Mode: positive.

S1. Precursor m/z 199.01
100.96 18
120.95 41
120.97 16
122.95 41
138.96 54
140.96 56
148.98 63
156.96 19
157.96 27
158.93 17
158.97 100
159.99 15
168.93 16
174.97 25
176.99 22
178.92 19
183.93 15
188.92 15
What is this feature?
Likely inorganic or metal-containing ion. Eluted at 53.2 min.

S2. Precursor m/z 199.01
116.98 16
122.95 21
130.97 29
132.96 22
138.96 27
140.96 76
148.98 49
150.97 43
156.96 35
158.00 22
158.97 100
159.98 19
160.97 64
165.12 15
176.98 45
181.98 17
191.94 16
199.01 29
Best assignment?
Likely inorganic or metal-containing ion. Eluted at 53.3 min.

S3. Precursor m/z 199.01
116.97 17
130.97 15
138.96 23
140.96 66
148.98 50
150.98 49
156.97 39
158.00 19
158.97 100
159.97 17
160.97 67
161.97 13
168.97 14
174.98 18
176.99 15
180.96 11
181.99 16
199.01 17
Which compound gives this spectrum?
Likely inorganic or metal-containing ion. Eluted at 53.3 min.

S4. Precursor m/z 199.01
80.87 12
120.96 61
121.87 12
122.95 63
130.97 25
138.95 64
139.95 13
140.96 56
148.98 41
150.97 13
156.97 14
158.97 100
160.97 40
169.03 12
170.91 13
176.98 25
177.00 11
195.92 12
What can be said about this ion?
Likely inorganic or metal-containing ion. Eluted at 53.4 min.

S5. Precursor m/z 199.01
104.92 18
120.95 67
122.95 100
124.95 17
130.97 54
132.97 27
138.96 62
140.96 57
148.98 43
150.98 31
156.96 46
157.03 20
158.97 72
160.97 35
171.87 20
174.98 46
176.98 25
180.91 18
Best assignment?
Likely inorganic or metal-containing ion. Eluted at 53.4 min.

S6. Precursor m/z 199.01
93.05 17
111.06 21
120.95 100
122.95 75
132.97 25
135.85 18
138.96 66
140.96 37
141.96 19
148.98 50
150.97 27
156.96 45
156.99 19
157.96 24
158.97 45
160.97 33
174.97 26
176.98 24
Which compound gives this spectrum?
Likely inorganic or metal-containing ion. Eluted at 53.7 min.

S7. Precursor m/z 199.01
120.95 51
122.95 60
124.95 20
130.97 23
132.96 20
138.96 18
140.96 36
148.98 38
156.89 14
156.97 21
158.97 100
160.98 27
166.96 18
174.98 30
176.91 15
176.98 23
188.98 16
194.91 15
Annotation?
Likely inorganic or metal-containing ion. Eluted at 53.8 min.

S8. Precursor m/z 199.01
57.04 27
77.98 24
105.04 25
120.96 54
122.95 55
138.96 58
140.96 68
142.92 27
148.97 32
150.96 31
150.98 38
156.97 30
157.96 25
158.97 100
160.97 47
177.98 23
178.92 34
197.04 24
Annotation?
Likely inorganic or metal-containing ion. Eluted at 53.9 min.

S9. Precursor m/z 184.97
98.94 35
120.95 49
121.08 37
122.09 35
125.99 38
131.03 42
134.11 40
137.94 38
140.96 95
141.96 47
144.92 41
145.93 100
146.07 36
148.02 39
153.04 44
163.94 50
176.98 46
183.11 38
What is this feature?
Likely inorganic or metal-containing ion. Eluted at 54.3 min.

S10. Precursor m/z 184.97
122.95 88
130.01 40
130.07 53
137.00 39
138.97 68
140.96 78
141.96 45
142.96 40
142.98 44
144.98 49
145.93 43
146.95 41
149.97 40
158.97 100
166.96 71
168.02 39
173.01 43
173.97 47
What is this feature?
Likely inorganic or metal-containing ion. Eluted at 54.4 min.

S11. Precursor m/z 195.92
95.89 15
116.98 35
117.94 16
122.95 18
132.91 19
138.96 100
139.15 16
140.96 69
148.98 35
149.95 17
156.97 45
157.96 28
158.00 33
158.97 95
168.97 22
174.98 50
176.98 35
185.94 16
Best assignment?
Likely inorganic or metal-containing ion. Eluted at 54.5 min.

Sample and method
Species: Homo sapiens
MS platform: maXis
Preparation in this study: Sputum collected in liquid nitrogen dewar; extracted with ethyl acetate and methanol; 1 hour HPLC run on maXis QTOF.
Clinical group: cystic fibrosis
Method: maXis, HPLC 1 hour
Material: sputum
Title: HPLC CF Sputa Ex v St May 2014 maxis
